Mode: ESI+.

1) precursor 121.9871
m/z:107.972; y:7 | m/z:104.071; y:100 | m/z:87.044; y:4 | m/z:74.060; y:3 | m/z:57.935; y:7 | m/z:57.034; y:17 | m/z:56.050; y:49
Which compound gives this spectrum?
Reads as inorganic or metal-containing ion. This scan alone may not settle the call. (p = 0.78). RT = 21.5 min

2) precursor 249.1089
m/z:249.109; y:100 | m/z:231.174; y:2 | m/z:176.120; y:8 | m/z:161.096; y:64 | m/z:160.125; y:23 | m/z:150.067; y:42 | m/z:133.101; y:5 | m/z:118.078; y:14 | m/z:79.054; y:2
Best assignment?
Small ions: 133.101 C10H13+. Formula candidates: C12H16F3O2+, score 0.16. RT = 21.5 min

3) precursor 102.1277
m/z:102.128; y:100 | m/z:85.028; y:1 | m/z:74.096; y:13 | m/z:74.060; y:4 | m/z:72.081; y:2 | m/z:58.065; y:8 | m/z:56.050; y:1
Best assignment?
Likely Triethylamine, CCN(CC)CC (C6H15N, [M+H]+). Class: Organonitrogen compounds. (p = 0.76). RT = 21.5 min.
Candidates for C6H15N [M+H]+, with the chance of each: Triethylamine, CCN(CC)CC, p=76% | none of these, p=24%
Peak assignments: 58.065 C3H8N+ (C3H8 lost) | 72.081 C4H10N+ (C2H6 lost) | 74.096 C4H12N+ (C2H4 lost) | 102.128 C6H16N+ precursor

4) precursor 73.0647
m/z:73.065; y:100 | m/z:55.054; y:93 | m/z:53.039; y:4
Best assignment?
Ion C4H9O+, likely [M+H]+ of C4H8O; structure open. Class: Organooxygen compounds. (p = 0.95). RT = 21.5 min.
Candidates for C4H8O [M+H]+, with the chance of each: Butanone, CCC(C)=O, p=47% | 2-methylpropanal, CC(C)C=O, p=11% | none of these, p=42%
Peak assignments: 55.054 C4H7+ (H2O lost) | 73.065 C4H9O+ precursor

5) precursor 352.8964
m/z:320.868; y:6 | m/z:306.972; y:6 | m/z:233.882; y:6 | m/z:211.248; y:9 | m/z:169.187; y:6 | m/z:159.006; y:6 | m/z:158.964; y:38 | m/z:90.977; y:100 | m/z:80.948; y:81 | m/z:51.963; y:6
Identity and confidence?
Reads as inorganic or metal-containing ion. (p = 0.80). RT = 21.6 min

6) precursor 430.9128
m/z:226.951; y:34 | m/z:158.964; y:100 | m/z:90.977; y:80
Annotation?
Probably not a sample metabolite as such: salt cluster ion, C6H6O12Na7+. (p = 0.84). RT = 21.6 min

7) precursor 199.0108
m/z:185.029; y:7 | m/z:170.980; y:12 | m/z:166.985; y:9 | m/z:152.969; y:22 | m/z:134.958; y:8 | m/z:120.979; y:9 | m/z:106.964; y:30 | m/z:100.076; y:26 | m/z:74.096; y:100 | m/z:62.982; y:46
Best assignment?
Reads as inorganic or metal-containing ion. (p = 0.80). RT = 21.6 min

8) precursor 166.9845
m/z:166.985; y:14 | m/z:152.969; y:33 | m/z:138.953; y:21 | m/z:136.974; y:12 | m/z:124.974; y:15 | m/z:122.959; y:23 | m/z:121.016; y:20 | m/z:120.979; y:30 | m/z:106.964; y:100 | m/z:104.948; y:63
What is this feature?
Reads as inorganic or metal-containing ion. (p = 0.80). RT = 21.6 min

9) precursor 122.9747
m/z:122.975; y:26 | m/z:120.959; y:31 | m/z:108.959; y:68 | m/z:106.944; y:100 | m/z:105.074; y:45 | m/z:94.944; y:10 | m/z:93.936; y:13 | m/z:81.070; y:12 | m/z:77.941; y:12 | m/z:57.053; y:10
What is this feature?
Reads as inorganic or metal-containing ion. (p = 0.80). RT = 21.6 min

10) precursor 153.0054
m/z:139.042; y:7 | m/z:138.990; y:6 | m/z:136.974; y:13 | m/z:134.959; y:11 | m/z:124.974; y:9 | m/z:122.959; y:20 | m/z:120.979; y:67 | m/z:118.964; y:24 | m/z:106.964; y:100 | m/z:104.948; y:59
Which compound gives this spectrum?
Reads as inorganic or metal-containing ion. (p = 0.80). RT = 21.6 min

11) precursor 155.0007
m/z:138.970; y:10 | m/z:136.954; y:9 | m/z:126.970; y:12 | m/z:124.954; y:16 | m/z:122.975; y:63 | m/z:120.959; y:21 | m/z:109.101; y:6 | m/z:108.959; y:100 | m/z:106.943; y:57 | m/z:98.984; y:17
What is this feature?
Neutral losses: C2H4 to 126.970, CH4O to 122.975, C2H6O to 108.959. RT = 21.7 min

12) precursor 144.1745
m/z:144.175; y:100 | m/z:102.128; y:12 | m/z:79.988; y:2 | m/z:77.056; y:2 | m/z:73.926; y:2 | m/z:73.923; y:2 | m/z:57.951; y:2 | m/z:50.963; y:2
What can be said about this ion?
[M+H]+ of C9H21N; best candidate, uncertain: Tripropylamine, CCCN(CCC)CCC. Class: Organonitrogen compounds. (p = 0.53). RT = 21.7 min.
Candidates for C9H21N [M+H]+, with the chance of each: Tripropylamine, CCCN(CCC)CCC, p=53% | 2-ethyl-N-propan-2-ylbutan-1-amine, CCC(CC)CNC(C)C, p=4% | 2-methyl-N-propan-2-ylpentan-1-amine, CCCC(C)CNC(C)C, p=3% | none of these, p=40%
Peak assignments: 102.128 C6H16N+ (C3H6 lost) | 144.175 C9H22N+ precursor

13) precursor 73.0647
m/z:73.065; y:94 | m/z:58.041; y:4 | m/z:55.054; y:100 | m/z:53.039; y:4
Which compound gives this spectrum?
Ion C4H9O+, likely [M+H]+ of C4H8O; structure open. Class: Organooxygen compounds. (p = 0.95). RT = 21.7 min.
Candidates for C4H8O [M+H]+, with the chance of each: Butanone, CCC(C)=O, p=47% | 2-methylpropanal, CC(C)C=O, p=11% | none of these, p=42%
Peak assignments: 55.054 C4H7+ (H2O lost) | 73.065 C4H9O+ precursor

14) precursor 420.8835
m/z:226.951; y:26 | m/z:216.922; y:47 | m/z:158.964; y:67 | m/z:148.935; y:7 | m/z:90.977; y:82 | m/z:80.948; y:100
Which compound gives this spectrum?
Reads as inorganic or metal-containing ion. (p = 0.80). RT = 21.7 min

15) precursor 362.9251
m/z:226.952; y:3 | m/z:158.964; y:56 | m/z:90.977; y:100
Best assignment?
Probably not a sample metabolite as such: salt cluster ion, C5H5O10Na6+. (p = 0.94). RT = 21.8 min

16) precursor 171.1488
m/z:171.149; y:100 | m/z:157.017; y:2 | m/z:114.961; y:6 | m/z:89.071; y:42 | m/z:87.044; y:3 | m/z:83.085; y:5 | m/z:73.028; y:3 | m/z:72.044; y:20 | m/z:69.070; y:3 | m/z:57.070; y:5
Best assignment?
Likely 3-Cyclohexyl-1,1-dimethylurea, CN(C)C(=O)NC1CCCCC1 (C9H18N2O, [M+H]+). (p = 0.73). RT = 21.8 min.
Candidates for C9H18N2O [M+H]+, with the chance of each: 3-Cyclohexyl-1,1-dimethylurea, CN(C)C(=O)NC1CCCCC1, p=73% | none of these, p=27%
Peak assignments: 57.070 C4H9+ (C5H10N2O lost) | 69.070 C5H9+ (C4H10N2O lost) | 72.044 C3H6NO+ (C6H13N lost) | 83.085 C6H11+ (*C1CCCCC1) | 89.071 C3H9N2O+ (C6H10 lost) | 171.149 C9H19N2O+ precursor

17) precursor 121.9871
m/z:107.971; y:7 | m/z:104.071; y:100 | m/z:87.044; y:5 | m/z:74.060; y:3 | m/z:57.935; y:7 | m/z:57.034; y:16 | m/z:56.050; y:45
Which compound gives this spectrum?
Reads as inorganic or metal-containing ion. This scan alone may not settle the call. (p = 0.78). RT = 21.8 min

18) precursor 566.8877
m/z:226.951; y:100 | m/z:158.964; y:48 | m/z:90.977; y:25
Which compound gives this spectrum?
Reads as inorganic or metal-containing ion. (p = 0.80). RT = 21.8 min

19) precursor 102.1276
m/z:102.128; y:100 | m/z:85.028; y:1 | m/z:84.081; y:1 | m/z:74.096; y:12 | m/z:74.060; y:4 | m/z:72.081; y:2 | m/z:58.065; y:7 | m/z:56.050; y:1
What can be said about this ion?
Likely Triethylamine, CCN(CC)CC (C6H15N, [M+H]+). Class: Organonitrogen compounds. (p = 0.76). RT = 21.9 min.
Candidates for C6H15N [M+H]+, with the chance of each: Triethylamine, CCN(CC)CC, p=76% | none of these, p=24%
Peak assignments: 58.065 C3H8N+ (C3H8 lost) | 72.081 C4H10N+ (C2H6 lost) | 74.096 C4H12N+ (C2H4 lost) | 102.128 C6H16N+ precursor

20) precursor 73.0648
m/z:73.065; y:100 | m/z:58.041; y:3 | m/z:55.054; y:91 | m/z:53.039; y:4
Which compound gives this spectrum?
Ion C4H9O+, likely [M+H]+ of C4H8O; structure open. Class: Organooxygen compounds. (p = 0.95). RT = 21.9 min.
Candidates for C4H8O [M+H]+, with the chance of each: Butanone, CCC(C)=O, p=47% | 2-methylpropanal, CC(C)C=O, p=11% | none of these, p=42%
Peak assignments: 55.054 C4H7+ (H2O lost) | 73.065 C4H9O+ precursor

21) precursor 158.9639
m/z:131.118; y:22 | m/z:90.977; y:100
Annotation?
Reads as inorganic or metal-containing ion. This scan alone may not settle the call. (p = 0.78). RT = 21.9 min

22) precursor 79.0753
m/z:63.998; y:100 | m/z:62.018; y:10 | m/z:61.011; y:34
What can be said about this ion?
Tentative composition C3H11O2+. This ion alone may not settle the call. RT = 21.9 min

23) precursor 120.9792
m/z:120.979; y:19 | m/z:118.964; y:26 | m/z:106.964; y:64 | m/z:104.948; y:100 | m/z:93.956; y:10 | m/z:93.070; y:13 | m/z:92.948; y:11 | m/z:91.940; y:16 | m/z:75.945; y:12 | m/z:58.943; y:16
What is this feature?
Reads as inorganic or metal-containing ion. (p = 0.80). RT = 22.0 min

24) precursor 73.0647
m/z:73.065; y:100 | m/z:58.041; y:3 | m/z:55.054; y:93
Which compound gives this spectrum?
Ion C4H9O+, likely [M+H]+ of C4H8O; structure open. Class: Organooxygen compounds. (p = 0.95). RT = 22.1 min.
Candidates for C4H8O [M+H]+, with the chance of each: Butanone, CCC(C)=O, p=47% | 2-methylpropanal, CC(C)C=O, p=11% | none of these, p=42%
Peak assignments: 55.054 C4H7+ (H2O lost) | 73.065 C4H9O+ precursor

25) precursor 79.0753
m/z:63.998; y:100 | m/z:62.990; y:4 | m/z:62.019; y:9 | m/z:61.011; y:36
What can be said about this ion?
Tentative composition C3H11O2+. This ion alone may not settle the call. RT = 22.1 min

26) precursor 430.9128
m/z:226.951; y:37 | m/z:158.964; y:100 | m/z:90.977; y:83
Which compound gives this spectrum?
Probably not a sample metabolite as such: salt cluster ion, C6H6O12Na7+. (p = 0.84). RT = 22.1 min

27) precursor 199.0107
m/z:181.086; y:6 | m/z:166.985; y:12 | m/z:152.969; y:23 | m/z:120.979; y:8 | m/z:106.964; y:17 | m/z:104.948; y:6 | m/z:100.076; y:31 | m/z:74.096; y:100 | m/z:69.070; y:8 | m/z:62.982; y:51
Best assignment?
Reads as inorganic or metal-containing ion. (p = 0.80). RT = 22.1 min

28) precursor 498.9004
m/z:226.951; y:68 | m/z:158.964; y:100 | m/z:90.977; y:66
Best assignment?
Probably not a sample metabolite as such: salt cluster ion, C7H3O10F6Na6+. (p = 0.96). RT = 22.2 min

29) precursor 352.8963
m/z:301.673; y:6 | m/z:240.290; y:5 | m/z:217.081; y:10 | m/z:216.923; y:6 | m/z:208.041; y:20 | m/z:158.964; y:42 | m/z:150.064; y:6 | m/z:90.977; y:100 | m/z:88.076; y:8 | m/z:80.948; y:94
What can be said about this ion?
Reads as inorganic or metal-containing ion. (p = 0.80). RT = 22.2 min

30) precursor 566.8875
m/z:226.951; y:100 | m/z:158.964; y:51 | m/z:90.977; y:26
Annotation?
Reads as inorganic or metal-containing ion. (p = 0.80). RT = 22.2 min

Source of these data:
MS platform: Q Exactive HF
Study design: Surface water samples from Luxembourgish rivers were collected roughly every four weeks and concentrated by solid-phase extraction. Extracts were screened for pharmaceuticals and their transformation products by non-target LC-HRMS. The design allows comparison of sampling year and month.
Material: river surface water
Method: LC-HRMS Q Exactive HF, positive mode
Setting: river, Luxembourg monitoring
Extract: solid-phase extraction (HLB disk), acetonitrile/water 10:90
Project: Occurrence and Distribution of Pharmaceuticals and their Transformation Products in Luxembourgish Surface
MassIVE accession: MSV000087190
